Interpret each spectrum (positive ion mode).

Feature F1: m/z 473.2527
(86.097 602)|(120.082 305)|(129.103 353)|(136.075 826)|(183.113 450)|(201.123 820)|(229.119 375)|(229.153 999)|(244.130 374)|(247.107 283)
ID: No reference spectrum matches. No confident formula. Small ions: 86.097 C5H12N+. Often a marker: 86.097 (leucine or isoleucine immonium); isomers are possible. tR 2.7 min.

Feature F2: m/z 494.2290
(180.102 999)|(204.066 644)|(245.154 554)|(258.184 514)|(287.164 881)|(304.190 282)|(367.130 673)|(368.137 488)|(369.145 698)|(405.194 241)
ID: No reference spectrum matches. No confident formula. tR 4.6 min.

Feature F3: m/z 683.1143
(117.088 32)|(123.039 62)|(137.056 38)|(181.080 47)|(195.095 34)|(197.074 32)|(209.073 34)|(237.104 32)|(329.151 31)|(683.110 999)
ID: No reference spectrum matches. No confident formula. tR 9.8 min.

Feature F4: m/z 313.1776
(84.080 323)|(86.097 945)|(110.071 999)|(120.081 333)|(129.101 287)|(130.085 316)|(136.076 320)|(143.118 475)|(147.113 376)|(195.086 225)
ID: Tentative composition C15H25N2O5+. This ion alone may not settle the call. Estimated probability 0.63. tR 2.7 min.
Fragment ions: 84.080 = C5H10N+; 86.097 = C5H12N+; 120.081 = C8H10N+; 129.101 = C6H13N2O+; 130.085 = C6H12NO2+; 136.076 = C8H10NO+; 143.118 = C7H15N2O+; 147.113 = C6H15N2O2+

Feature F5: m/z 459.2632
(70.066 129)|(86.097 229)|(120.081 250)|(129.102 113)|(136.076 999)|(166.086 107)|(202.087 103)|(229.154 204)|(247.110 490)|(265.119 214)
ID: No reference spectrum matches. No confident formula. Small ions: 120.081 C8H10N+, 86.097 C5H12N+, 70.066 C4H8N+. Often a marker: 120.081 (phenylalanine immonium), 86.097 (leucine or isoleucine immonium); isomers are possible. tR 3.2 min.

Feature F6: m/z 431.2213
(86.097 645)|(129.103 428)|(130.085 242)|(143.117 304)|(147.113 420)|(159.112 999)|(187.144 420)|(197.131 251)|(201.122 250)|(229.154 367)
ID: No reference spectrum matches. No confident formula. Small ions: 86.097 C5H12N+. Often a marker: 86.097 (leucine or isoleucine immonium); isomers are possible. tR 2.4 min.

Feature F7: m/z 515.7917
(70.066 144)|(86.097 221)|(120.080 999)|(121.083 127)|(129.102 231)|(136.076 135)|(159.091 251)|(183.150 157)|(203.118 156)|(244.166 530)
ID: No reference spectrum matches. No confident formula. Small ions: 86.097 C5H12N+, 70.066 C4H8N+. Often a marker: 86.097 (leucine or isoleucine immonium); isomers are possible. tR 4.0 min.

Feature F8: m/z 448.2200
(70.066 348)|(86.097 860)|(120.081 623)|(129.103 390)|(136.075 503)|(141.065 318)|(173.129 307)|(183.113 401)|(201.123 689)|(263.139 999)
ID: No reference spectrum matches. No confident formula. Small ions: 120.081 C8H10N+, 86.097 C5H12N+, 70.066 C4H8N+. Often a marker: 120.081 (phenylalanine immonium), 86.097 (leucine or isoleucine immonium), 70.066 (proline immonium); isomers are possible. tR 3.0 min.

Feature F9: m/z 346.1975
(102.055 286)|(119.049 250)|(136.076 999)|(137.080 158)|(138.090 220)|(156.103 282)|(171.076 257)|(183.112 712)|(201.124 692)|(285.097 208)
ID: Tentatively Glu-Val-Val, CC(C)C(NC(=O)C(NC(=O)C(N)CCC(=O)O)C(C)C)C(=O)O or a related isomer (C15H27N3O6, [M+H]+). Estimated probability 0.50. tR 1.5 min.
Possible structures for C15H27N3O6 [M+H]+ (probability): Glu-Val-Val, CC(C)C(NC(=O)C(NC(=O)C(N)CCC(=O)O)C(C)C)C(=O)O (0.41); Val-Glu-Val, CC(C)C(N)C(=O)NC(CCC(=O)O)C(=O)NC(C(=O)O)C(C)C (0.05); not listed (0.54)
Fragment ions: 102.055 = C4H8NO2+; 119.049 = C8H7O+; 136.076 = C8H10NO+; 138.090 = C8H12NO+; 156.103 = C8H14NO2+; 171.076 = C7H11N2O3+; 183.112 = C9H15N2O2+; 201.124 = C9H17N2O3+

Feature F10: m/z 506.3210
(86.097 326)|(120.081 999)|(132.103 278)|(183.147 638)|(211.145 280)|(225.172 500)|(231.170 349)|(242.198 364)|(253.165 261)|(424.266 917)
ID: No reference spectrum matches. No confident formula. Small ions: 120.081 C8H10N+, 86.097 C5H12N+. Often a marker: 120.081 (phenylalanine immonium), 86.097 (leucine or isoleucine immonium); isomers are possible. tR 4.4 min.

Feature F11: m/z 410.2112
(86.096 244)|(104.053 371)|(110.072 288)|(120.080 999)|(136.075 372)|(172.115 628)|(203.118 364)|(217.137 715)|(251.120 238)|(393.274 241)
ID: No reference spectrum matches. No confident formula. Small ions: 86.096 C5H12N+. Often a marker: 86.096 (leucine or isoleucine immonium); isomers are possible. tR 3.8 min.

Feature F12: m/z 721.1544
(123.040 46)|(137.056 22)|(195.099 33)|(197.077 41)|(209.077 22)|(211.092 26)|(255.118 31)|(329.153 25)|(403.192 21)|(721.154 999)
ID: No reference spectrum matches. Formula candidates: C30H34NaO19+ 0.18. tR 10.9 min.

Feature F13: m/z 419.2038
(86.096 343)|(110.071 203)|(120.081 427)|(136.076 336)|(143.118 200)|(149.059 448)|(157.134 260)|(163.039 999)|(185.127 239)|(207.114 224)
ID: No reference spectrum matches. No confident formula. Small ions: 120.081 C8H10N+, 86.096 C5H12N+. Often a marker: 120.081 (phenylalanine immonium), 86.096 (leucine or isoleucine immonium); isomers are possible. tR 3.0 min.

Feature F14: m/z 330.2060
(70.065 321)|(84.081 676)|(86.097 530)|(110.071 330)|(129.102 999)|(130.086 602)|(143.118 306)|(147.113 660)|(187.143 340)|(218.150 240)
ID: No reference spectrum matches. No confident formula. Small ions: 86.097 C5H12N+, 84.081 C5H10N+, 70.065 C4H8N+. Often a marker: 86.097 (leucine or isoleucine immonium), 84.081 (lysine or pipecolate immonium), 70.065 (proline immonium); isomers are possible. tR 2.5 min.

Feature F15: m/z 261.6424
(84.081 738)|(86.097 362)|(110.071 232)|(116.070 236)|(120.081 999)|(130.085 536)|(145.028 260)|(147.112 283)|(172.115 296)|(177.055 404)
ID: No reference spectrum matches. No confident formula. tR 2.6 min.

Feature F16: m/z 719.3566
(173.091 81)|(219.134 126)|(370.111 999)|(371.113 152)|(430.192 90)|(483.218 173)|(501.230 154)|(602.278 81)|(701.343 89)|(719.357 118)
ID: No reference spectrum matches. Formula candidates: C33H55N2O15+ 0.08. tR 2.8 min.

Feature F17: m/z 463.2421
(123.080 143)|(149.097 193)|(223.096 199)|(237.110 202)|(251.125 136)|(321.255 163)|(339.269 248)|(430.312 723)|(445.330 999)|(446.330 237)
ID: Tentative composition C20H41NaO8P+. This ion alone may not settle the call. Some main peaks are unassigned, so the spectrum may be mixed. tR 6.3 min.

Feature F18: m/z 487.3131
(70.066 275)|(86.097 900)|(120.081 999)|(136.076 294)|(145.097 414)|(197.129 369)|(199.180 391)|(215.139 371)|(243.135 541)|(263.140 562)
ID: Tentative composition C23H43N4O7+. Estimated probability 0.66. tR 3.7 min.
Fragment ions: 70.066 = C4H8N+; 86.097 = C5H12N+; 120.081 = C8H10N+; 136.076 = C8H10NO+; 145.097 = C6H13N2O2+; 197.129 = C10H17N2O2+; 199.180 = C11H23N2O+; 215.139 = C10H19N2O3+

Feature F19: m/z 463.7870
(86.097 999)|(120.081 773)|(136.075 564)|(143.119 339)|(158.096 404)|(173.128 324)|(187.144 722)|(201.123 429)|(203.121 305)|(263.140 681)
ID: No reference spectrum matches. No confident formula. Small ions: 158.096 C11H12N+, 143.119 C7H15N2O+, 120.081 C8H10N+, 86.097 C5H12N+. Often a marker: 120.081 (phenylalanine immonium), 86.097 (leucine or isoleucine immonium); isomers are possible. tR 3.4 min.

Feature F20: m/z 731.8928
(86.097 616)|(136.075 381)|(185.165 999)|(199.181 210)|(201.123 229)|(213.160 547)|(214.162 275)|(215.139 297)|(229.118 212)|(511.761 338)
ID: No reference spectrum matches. No confident formula. Small ions: 86.097 C5H12N+. Often a marker: 86.097 (leucine or isoleucine immonium); isomers are possible. tR 3.7 min.

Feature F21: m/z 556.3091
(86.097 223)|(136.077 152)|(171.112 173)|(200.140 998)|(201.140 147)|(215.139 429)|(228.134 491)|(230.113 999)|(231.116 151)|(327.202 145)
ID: Tentative composition C24H42N7O8+. Estimated probability 0.54. tR 2.9 min.
Fragment ions: 86.097 = C5H12N+; 171.112 = C8H15N2O2+; 200.140 = C9H18N3O2+; 201.140 = C13H17N2+; 215.139 = C10H19N2O3+; 228.134 = C10H18N3O3+

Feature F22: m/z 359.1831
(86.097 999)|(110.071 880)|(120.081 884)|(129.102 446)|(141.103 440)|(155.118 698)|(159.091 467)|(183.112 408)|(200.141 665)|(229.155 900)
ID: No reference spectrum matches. No confident formula. Small ions: 120.081 C8H10N+, 86.097 C5H12N+. Often a marker: 120.081 (phenylalanine immonium), 86.097 (leucine or isoleucine immonium); isomers are possible. tR 3.1 min.

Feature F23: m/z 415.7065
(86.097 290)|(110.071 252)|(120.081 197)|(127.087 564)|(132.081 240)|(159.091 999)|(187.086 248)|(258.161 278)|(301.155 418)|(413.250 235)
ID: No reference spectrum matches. No confident formula. Small ions: 132.081 C9H10N+, 86.097 C5H12N+. Often a marker: 86.097 (leucine or isoleucine immonium); isomers are possible. tR 3.8 min.

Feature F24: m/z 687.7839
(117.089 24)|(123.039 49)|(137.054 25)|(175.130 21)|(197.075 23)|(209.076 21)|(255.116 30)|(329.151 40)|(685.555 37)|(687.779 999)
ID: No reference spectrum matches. No confident formula. tR 10.0 min.

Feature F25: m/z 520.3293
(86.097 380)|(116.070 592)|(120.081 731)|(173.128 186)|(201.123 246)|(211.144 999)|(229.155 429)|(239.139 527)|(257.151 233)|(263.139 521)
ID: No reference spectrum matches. No confident formula. Small ions: 120.081 C8H10N+, 116.070 C5H10NO2+, 86.097 C5H12N+. Often a marker: 120.081 (phenylalanine immonium), 86.097 (leucine or isoleucine immonium); isomers are possible. tR 3.5 min.

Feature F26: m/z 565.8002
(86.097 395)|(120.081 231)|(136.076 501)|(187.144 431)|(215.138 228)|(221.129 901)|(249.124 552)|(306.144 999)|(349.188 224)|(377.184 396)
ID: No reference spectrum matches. No confident formula. Small ions: 120.081 C8H10N+, 86.097 C5H12N+. Often a marker: 120.081 (phenylalanine immonium), 86.097 (leucine or isoleucine immonium); isomers are possible. tR 3.3 min.

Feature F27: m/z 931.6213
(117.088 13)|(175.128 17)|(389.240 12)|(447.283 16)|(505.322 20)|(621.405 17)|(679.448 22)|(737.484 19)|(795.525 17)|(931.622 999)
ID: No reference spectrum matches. No confident formula. tR 10.2 min.

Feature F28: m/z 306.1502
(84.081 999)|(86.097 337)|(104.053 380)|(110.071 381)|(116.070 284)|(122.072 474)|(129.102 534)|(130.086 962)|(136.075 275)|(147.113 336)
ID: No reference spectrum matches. Formula candidates: C12H24N3O4S+ 0.31. Small ions: 116.070 C5H10NO2+, 86.097 C5H12N+, 84.081 C5H10N+. Often a marker: 86.097 (leucine or isoleucine immonium), 84.081 (lysine or pipecolate immonium); isomers are possible. tR 0.5 min.

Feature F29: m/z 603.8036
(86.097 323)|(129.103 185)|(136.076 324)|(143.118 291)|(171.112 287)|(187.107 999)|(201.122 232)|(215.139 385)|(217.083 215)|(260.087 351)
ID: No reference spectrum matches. No confident formula. Small ions: 86.097 C5H12N+. Often a marker: 86.097 (leucine or isoleucine immonium); isomers are possible. tR 3.1 min.

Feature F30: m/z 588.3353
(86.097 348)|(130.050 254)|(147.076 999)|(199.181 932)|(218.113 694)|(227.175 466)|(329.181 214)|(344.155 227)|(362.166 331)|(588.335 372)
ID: Tentative composition C25H46N7O9+. This ion alone may not settle the call. Estimated probability 0.65. tR 2.6 min.
Fragment ions: 86.097 = C5H12N+; 130.050 = C5H8NO3+; 147.076 = C5H11N2O3+; 199.181 = C11H23N2O+; 227.175 = C12H23N2O2+; 344.155 = C13H22N5O6+; 362.166 = C13H24N5O7+; 588.335 = C25H46N7O9+ precursor

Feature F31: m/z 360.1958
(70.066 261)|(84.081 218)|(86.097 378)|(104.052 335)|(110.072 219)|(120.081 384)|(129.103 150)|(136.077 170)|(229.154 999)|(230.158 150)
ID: Tentative composition C16H30N3O4S+. Estimated probability 0.56. tR 3.1 min.
Possible structures for C16H29N3O4S [M+H]+ (probability): Met-Pro-Ile, CCC(C)C(NC(=O)C1CCCN1C(=O)C(N)CCSC)C(=O)O (0.34); CSCCC(N)C(=O)N1CCC(C(=O)NC(C(=O)O)C(C)C)CC1 (0.09); Met-Pro-Leu, CSCCC(N)C(=O)N1CCCC1C(=O)NC(CC(C)C)C(=O)O (0.04); not listed (0.53)
Fragment ions: 70.066 = C4H8N+; 84.081 = C5H10N+; 86.097 = C5H12N+; 104.052 = C4H10NS+; 110.072 = C5H8N3+; 120.081 = C8H10N+; 129.103 = C6H13N2O+; 136.077 = C5H14NOS+; 229.154 = C11H21N2O3+

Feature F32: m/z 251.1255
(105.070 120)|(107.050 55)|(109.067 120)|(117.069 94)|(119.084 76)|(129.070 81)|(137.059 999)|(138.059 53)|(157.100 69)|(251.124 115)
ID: Tentative composition C12H20NaO4+. This ion alone may not settle the call. Estimated probability 0.89. tR 4.4 min.
Fragment ions: 105.070 = C8H9+; 107.050 = C7H7O+; 129.070 = C10H9+; 137.059 = C8H9O2+; 251.124 = C12H20NaO4+ precursor

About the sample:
Sample origin: Mus musculus
Acquired on: maXis
Preparation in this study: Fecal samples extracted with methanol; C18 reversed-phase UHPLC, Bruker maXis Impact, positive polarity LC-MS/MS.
Extract: methanol
Method: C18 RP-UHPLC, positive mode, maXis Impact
Material: feces
Study: SEED Mouse Fecal
Accession: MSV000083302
